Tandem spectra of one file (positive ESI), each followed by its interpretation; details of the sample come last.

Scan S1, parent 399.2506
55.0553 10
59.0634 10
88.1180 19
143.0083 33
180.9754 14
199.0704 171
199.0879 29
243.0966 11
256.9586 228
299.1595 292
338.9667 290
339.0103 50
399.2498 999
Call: Tentative composition C18H40O7P+. Elutes at 3.8 min.

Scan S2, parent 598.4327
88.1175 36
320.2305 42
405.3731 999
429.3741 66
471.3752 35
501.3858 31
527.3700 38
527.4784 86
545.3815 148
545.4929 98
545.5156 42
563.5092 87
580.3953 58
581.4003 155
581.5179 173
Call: C33H60NO8+; most likely C33H56O8 as [M+NH4]+. No structure assigned. This scan alone may not settle the call. Elutes at 3.9 min.
Candidates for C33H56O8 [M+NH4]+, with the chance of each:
CCCCCCCCCCCCCCCCCCCCCc1cc(O)cc(OC2OC(C(=O)O)C(O)C(O)C2O)c1 (in silico) 0.17
other 0.83
Peak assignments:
m/z 545.3815 C33H53O6+ loss of 2 H2O + NH3
m/z 429.3741 C29H49O2+
m/z 405.3731 C27H49O2+

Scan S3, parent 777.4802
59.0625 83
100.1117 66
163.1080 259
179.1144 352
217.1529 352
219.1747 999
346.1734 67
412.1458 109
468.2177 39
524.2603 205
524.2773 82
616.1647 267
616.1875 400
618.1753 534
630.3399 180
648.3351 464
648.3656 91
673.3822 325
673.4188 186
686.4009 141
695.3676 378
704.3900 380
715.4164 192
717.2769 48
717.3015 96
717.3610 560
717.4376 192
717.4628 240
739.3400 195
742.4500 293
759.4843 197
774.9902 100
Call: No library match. Formula: undetermined. Losses from the precursor: C2H4O2 to 717.4628. Fragments with one fitting formula: 163.1080 C6H15N2O3+, 100.1117 C6H14N+. Elutes at 3.9 min.

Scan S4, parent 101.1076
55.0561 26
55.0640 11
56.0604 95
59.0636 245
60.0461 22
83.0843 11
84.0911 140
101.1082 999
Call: Tentative composition C5H13N2+. May be an in-source fragment. Elutes at 3.9 min.

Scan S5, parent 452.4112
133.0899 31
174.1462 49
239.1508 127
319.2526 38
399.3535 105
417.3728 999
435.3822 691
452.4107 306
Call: Tentative composition C28H54NO3+. This ion alone may not settle the call. Elutes at 3.9 min.
Peak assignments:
m/z 452.4107 C28H54NO3+ precursor
m/z 435.3822 C28H51O3+ loss of NH3
m/z 417.3728 C28H49O2+ loss of H2O + NH3

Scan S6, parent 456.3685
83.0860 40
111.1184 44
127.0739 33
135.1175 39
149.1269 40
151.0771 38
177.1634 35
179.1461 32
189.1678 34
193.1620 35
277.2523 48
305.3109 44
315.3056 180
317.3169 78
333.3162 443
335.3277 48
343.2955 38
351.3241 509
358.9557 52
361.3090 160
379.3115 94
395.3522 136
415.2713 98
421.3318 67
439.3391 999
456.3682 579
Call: Composition C26H50NO5+; not identified further. This scan alone may not settle the call. Elutes at 3.9 min.

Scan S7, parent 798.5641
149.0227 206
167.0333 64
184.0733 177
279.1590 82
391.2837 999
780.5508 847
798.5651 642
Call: C44H81NO9P+; most likely C44H80NO9P as [M+H]+. No structure assigned. Elutes at 4.0 min.
Peak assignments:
m/z 798.5651 C44H81NO9P+ precursor
m/z 780.5508 C44H79NO8P+ loss of H2O
m/z 391.2837 C24H39O4+
m/z 279.1590 C16H23O4+
m/z 184.0733 C5H15NO4P+
m/z 167.0333 C8H7O4+
m/z 149.0227 C8H5O3+

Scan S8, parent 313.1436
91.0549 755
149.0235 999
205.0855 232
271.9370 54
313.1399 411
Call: [M+H]+ of C19H20O4; probably Benzyl butyl phthalate, CCCCOC(=O)c1ccccc1C(=O)OCc1ccccc1 or a near isomer. Class: Benzene and substituted derivatives. Elutes at 4.0 min.
Candidates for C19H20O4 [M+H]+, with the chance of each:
Benzyl butyl phthalate, CCCCOC(=O)c1ccccc1C(=O)OCc1ccccc1 0.45
other 0.55
Peak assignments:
m/z 205.0855 C12H13O3+
m/z 149.0235 C8H5O3+
m/z 91.0549 C7H7+

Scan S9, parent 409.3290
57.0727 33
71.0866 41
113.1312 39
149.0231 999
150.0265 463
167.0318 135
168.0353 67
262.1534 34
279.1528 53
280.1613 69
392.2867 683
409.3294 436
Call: Composition C23H46NaO4+; not identified further. This ion alone may not settle the call. Elutes at 4.0 min.

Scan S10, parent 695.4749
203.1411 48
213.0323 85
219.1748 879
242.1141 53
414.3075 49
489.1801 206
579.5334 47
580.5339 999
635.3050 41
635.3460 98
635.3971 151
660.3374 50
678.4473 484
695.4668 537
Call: Tentative composition C40H63N4O6+. Elutes at 4.0 min.
Peak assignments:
m/z 678.4473 C40H60N3O6+ loss of NH3
m/z 635.3971 C37H53N3O6+•
m/z 242.1141 C10H16N3O4+
m/z 219.1748 C15H23O+

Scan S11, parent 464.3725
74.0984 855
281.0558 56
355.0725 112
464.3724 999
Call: Tentative composition C28H50NO4+. This scan alone may not settle the call. Elutes at 4.0 min.

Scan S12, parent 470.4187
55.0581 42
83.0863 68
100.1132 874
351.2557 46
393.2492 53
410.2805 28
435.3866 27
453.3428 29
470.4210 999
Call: Composition C28H56NO4+; not identified further. This scan alone may not settle the call. Elutes at 4.1 min.
Peak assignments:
m/z 470.4210 C28H56NO4+ precursor
m/z 100.1132 C6H14N+
m/z 83.0863 C6H11+

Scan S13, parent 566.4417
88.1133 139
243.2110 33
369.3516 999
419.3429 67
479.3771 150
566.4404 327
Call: [M+NH4]+ of C33H56O6; a weak lead is cholesteryl galactoside, CC(C)CCCC(C)C1CCC2C3CC=C4CC(OC5OC(CO)C(O)C(O)C5O)CCC4(C)C3CCC12C or something close to it. Elutes at 4.1 min.
Candidates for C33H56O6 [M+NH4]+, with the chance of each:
cholesteryl galactoside, CC(C)CCCC(C)C1CCC2C3CC=C4CC(OC5OC(CO)C(O)C(O)C5O)CCC4(C)C3CCC12C 0.64
other 0.36
Peak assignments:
m/z 566.4404 C33H60NO6+ precursor
m/z 479.3771 C32H49NO2+•
m/z 369.3516 C27H45+

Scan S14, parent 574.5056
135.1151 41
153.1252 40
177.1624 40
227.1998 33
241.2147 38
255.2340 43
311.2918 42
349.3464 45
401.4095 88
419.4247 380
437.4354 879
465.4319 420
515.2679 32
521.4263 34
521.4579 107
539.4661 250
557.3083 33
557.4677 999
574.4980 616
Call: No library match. Formula candidates: C33H68NO6+ (score 0.57, explains 53%). If C33H68NO6+: main product ions: 539.4661 C33H63O5+, 521.4579 C33H61O4+, 465.4319 C30H57O3+, 437.4354 C29H57O2+. Elutes at 4.1 min.

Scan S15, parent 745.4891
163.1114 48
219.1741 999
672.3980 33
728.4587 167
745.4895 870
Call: Tentatively CC(C)(C)c1cc(Cn2c(=O)n(Cc3cc(C(C)(C)C)c(O)c(C(C)(C)C)c3)c(=O)n(Cc3cc(C(C)(C)C)c(O)c(C(C)(C)C)c3)c2=O)ccc1O (C44H61N3O6, [M+NH4]+). Elutes at 4.2 min.
Candidates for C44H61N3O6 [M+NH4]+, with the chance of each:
CC(C)(C)c1cc(Cn2c(=O)n(Cc3cc(C(C)(C)C)c(O)c(C(C)(C)C)c3)c(=O)n(Cc3cc(C(C)(C)C)c(O)c(C(C)(C)C)c3)c2=O)ccc1O 0.67
other 0.33
Peak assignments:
m/z 745.4895 C44H65N4O6+ precursor
m/z 219.1741 C15H23O+
m/z 163.1114 C11H15O+

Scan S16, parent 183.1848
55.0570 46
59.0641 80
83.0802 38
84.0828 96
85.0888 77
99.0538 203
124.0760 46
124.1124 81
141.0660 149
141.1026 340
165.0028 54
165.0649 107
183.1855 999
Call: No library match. Formula: undetermined. Losses from the precursor: C3H9N to 124.1124. Fragments with one fitting formula: 124.1124 C8H14N+. Elutes at 4.3 min.

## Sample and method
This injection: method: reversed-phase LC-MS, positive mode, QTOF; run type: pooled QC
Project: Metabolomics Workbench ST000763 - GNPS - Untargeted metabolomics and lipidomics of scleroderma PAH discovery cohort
